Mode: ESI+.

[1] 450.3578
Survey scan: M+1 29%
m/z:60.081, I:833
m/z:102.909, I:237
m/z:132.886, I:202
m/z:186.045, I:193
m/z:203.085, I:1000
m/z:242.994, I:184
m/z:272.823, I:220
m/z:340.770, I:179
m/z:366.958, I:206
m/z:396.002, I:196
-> Ion formula probably C27H48NO4+. Elutes at 24.6 min. CE 21.

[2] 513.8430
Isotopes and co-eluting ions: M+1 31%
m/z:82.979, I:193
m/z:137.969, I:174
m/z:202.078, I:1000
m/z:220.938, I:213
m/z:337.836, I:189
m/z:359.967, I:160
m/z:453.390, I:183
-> Reads as inorganic or metal-containing ion. Elutes at 24.7 min. CE 21.

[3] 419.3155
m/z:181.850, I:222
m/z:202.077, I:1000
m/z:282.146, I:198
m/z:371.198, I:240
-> Ion formula probably C26H43O4+. The spectrum may be mixed. Elutes at 24.7 min. CE 21.

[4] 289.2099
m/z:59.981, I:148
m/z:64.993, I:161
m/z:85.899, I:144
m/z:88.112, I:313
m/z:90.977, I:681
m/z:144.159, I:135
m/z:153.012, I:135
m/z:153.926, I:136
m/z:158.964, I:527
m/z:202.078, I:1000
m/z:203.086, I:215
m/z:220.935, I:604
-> Reads as inorganic or metal-containing ion. This scan alone may not settle the call. The spectrum may be mixed. Elutes at 24.7 min. CE 21.

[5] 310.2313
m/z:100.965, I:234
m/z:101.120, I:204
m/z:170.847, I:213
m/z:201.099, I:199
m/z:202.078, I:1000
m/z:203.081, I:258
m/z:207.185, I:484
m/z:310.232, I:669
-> Ion formula probably C17H32N3S+. This scan alone may not settle the call. Some main peaks are unassigned, so the spectrum may be mixed. Elutes at 24.7 min. CE 21.

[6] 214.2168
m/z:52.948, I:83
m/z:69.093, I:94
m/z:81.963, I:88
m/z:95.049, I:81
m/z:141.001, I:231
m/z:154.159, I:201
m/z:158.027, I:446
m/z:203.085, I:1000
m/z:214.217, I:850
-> Ion formula probably C13H28NO+. This spectrum alone may not be enough to confirm it. The spectrum may be mixed. Elutes at 24.7 min. CE 21.

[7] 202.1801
m/z:147.133, I:179
m/z:170.154, I:478, annotation:C10H20NO+
m/z:184.170, I:1000, annotation:C11H22NO+
m/z:200.062, I:241
m/z:202.180, I:992, annotation:precursor
-> C11H24NO2+; most likely C11H23NO2 as [M+H]+. No structure assigned. Elutes at 24.7 min. CE 21.
Ranked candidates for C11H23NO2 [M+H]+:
  11-aminoundecanoicacid, NCCCCCCCCCCC(=O)O: 15%
  something else: 85%

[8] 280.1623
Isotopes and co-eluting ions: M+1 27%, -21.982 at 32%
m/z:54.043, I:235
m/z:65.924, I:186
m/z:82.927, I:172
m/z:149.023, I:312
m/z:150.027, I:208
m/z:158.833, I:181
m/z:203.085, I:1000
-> Ion formula C16H23O4+; adduct and structure open. What was isolated is the M+1 isotope of that ion. Elutes at 24.8 min. CE 21.

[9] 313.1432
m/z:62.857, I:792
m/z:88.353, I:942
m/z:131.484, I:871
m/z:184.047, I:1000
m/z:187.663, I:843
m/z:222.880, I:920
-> Ion formula probably C19H21O4+. This scan alone may not settle the call. Some main peaks are unassigned, so the spectrum may be mixed. Elutes at 24.8 min. CE 21.

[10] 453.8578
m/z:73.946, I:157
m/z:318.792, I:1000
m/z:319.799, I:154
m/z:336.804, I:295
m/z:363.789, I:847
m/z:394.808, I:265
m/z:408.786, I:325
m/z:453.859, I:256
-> Reads as inorganic or metal-containing ion. The spectrum may be mixed. Elutes at 24.8 min. CE 21.

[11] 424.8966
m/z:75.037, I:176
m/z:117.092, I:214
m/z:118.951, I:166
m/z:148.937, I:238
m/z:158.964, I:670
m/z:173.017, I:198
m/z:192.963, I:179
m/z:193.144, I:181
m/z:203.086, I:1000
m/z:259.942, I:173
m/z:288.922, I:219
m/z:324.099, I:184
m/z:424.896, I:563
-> Reads as inorganic or metal-containing ion. This scan alone may not settle the call. Elutes at 24.8 min. CE 21.

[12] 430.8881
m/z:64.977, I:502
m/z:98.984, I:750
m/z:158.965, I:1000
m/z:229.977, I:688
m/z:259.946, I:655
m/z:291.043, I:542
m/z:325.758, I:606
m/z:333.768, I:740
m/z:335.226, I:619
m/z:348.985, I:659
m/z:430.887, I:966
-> Reads as inorganic or metal-containing ion. The spectrum may be mixed. Elutes at 24.8 min. CE 21.

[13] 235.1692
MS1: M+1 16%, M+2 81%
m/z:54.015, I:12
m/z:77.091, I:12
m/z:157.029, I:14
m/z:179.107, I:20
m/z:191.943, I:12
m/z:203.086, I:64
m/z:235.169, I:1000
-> Ion formula probably C15H23O2+. This scan alone may not settle the call. Elutes at 24.8 min. CE 21.

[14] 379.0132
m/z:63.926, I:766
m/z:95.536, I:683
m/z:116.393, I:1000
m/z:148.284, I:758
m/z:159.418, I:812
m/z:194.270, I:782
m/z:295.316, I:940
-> Reads as inorganic or metal-containing ion. This scan alone may not settle the call. Elutes at 24.8 min. CE 21.

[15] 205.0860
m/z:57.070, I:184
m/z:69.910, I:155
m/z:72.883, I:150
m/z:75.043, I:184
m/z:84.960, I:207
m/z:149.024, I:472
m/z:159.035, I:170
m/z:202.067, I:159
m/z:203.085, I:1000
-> Ion formula C12H13O3+; adduct and structure open. This scan alone may not settle the call. Elutes at 24.8 min. CE 21.

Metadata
Source: Homo sapiens; human cytomegalovirus
Instrument: Thermo Orbitrap Exploris 240
Time: 72 hours post infection
Treatment: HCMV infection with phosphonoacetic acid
Material: cultured primary fibroblast cells
Dose: 100 ug/mL
Method: positive mode, reversed phase C18
Strain: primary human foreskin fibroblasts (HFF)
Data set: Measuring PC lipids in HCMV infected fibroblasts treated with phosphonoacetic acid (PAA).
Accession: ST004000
